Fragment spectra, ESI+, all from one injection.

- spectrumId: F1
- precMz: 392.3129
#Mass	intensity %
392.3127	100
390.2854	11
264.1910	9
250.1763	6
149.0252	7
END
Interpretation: The ion is C22H43NNaO3+. This ion alone may not settle the call. Observed at 355 s.

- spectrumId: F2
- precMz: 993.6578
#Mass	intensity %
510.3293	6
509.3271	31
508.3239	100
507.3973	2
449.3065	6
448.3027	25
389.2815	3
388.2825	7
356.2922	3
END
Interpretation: Tentatively [(2S,3S,4R)-2-acetamido-3,4-diacetyloxyoctadecyl] acetate, CCCCCCCCCCCCCCC(OC(C)=O)C(OC(C)=O)C(COC(C)=O)NC(C)=O or a related isomer (C26H47NO7, [2M+Na]+). This ion alone may not settle the call. Observed at 425 s.

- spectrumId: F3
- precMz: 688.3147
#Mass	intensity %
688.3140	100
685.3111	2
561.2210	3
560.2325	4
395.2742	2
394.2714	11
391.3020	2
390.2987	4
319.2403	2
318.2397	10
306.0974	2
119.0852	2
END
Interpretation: Small ions: 119.0852 C9H11+. Formula candidates: C32H50NO15+ (93% of fragment height). Observed at 329 s.

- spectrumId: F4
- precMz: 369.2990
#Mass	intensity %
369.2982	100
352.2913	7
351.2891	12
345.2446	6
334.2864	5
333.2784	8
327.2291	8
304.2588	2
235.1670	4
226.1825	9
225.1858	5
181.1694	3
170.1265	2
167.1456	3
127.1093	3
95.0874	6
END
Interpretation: Ion formula probably C22H41O4+. Observed at 485 s.

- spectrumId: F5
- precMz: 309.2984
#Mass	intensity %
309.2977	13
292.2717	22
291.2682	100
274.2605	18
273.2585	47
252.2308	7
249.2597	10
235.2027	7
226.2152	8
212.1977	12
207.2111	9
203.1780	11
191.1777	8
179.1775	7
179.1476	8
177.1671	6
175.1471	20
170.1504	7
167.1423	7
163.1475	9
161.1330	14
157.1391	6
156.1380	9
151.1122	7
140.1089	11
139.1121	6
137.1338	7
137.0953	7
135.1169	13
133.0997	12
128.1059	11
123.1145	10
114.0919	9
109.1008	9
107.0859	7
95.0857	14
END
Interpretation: Small ions: 109.1008 C8H13+, 107.0859 C8H11+, 95.0857 C7H11+. Observed at 495 s.

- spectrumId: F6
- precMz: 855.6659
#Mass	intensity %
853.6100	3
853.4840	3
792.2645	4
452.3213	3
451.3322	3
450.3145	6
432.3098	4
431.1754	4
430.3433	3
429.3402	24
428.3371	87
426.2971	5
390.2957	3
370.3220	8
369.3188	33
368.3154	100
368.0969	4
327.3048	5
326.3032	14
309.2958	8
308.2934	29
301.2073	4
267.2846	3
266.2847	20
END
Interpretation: Ion C48H91N2O10+, likely [2M+H]+ of C24H45NO5; structure open. This ion alone may not settle the call. Observed at 526 s.
Fragment ions: 450.3145 C33H40N+ | 428.3371 C24H46NO5+ | 368.3154 C22H42NO3+ | 326.3032 C20H40NO2+ | 308.2934 C20H38NO+ | 266.2847 C18H36N+

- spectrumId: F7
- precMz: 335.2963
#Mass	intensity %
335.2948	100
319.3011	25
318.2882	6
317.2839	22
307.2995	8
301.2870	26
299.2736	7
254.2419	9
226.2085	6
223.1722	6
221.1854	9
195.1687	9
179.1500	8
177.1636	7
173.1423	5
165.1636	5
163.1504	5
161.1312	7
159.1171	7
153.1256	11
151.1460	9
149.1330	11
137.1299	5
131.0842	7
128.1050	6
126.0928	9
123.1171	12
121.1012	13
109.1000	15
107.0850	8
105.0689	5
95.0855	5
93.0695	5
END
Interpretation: Ion formula probably C22H39O2+. Observed at 455 s.

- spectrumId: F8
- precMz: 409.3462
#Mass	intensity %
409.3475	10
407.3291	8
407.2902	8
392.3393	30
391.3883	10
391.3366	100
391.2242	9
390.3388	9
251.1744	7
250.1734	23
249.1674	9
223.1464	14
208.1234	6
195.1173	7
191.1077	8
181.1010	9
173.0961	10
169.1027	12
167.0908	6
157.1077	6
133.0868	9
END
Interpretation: Ion formula probably C29H45O+. A better scan would help confirm this. Observed at 527 s.
Fragment ions: 409.3475 C29H45O+ (precursor) | 391.3366 C29H43+ | 195.1173 C15H15+ | 181.1010 C14H13+ | 173.0961 C12H13O+

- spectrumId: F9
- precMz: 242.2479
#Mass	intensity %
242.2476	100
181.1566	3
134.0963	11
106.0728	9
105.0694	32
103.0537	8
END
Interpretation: Unassigned. Observed at 412 s.

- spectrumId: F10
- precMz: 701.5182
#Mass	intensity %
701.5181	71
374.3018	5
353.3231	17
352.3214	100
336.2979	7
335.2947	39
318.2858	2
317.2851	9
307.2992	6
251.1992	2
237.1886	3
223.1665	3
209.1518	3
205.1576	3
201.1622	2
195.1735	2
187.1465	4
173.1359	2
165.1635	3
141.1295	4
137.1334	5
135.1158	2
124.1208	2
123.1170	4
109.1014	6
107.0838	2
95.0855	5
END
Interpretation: Small ions: 137.1334 C10H17+, 109.1014 C8H13+. Observed at 457 s.

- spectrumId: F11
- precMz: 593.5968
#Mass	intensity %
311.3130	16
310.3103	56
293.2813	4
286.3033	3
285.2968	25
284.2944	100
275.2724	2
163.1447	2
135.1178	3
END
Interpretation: Ion formula probably C38H77N2O2+. Observed at 544 s.
Fragment ions: 310.3103 C20H40NO+ | 284.2944 C18H38NO+

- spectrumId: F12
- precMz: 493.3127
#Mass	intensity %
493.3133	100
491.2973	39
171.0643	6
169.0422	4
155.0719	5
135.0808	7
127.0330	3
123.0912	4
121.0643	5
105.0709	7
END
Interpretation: Small ions: 135.0808 C9H11O+, 123.0912 C7H11N2+, 105.0709 C8H9+. Formula candidates: C24H49N2O4S2+ (100% of fragment height). Observed at 416 s.

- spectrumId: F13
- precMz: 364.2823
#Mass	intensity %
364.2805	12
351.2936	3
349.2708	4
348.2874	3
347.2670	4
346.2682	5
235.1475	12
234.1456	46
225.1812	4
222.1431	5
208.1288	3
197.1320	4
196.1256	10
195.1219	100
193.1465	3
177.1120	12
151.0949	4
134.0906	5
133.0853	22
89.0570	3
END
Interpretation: Formula candidates: C17H38N3O5+ (73% of fragment height). Observed at 390 s.

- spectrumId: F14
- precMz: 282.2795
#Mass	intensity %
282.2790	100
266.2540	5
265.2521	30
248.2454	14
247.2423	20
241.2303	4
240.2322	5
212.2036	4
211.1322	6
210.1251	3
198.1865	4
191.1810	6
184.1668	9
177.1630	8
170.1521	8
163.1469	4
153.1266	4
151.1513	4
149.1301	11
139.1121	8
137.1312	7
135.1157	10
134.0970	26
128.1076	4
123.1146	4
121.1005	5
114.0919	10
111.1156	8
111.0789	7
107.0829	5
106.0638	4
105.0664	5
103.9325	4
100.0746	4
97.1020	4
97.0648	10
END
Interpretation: Ion C18H36NO+, likely [M+H]+ of C18H35NO; structure open. Observed at 509 s.

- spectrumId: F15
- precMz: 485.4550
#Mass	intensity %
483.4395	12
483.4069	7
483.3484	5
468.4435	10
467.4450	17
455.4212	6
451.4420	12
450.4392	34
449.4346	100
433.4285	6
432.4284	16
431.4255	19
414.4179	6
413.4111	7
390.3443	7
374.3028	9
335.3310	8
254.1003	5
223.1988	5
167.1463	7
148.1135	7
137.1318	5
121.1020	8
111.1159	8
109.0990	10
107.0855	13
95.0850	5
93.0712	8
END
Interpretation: Ion formula probably C30H61O4+. Observed at 466 s.
Fragment ions: 467.4450 C30H59O3+ | 449.4346 C30H57O2+ | 431.4255 C30H55O+ | 413.4111 C30H53+ | 137.1318 C10H17+ | 121.1020 C9H13+ | 111.1159 C8H15+ | 107.0855 C8H11+ | 95.0850 C7H11+

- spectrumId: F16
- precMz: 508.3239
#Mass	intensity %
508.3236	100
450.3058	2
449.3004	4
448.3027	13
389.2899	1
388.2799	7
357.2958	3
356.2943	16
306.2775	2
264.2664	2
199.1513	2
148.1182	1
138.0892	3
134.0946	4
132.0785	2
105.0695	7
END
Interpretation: [M+Na]+ of C26H47NO7; probably [(2S,3S,4R)-2-acetamido-3,4-diacetyloxyoctadecyl] acetate, CCCCCCCCCCCCCCC(OC(C)=O)C(OC(C)=O)C(COC(C)=O)NC(C)=O or a near isomer. Observed at 422 s.
Fragment ions: 508.3236 C26H47NNaO7+ (precursor) | 448.3027 C24H43NNaO5+ | 389.2899 C21H41O6+ | 388.2799 C22H39NNaO3+ | 264.2664 C16H35NNa+ | 138.0892 C6H13NNaO+ | 134.0946 C7H13NNa+ | 132.0785 C7H11NNa+ | 105.0695 C8H9+
Structure candidates for C26H47NO7 [M+Na]+, most likely first: [(2S,3S,4R)-2-acetamido-3,4-diacetyloxyoctadecyl] acetate, CCCCCCCCCCCCCCC(OC(C)=O)C(OC(C)=O)C(COC(C)=O)NC(C)=O 0.70 | not listed 0.30

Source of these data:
Organism: Cyanobacteria
MS platform: maXis
Project: Cyanobacteria Plate 32 33 34
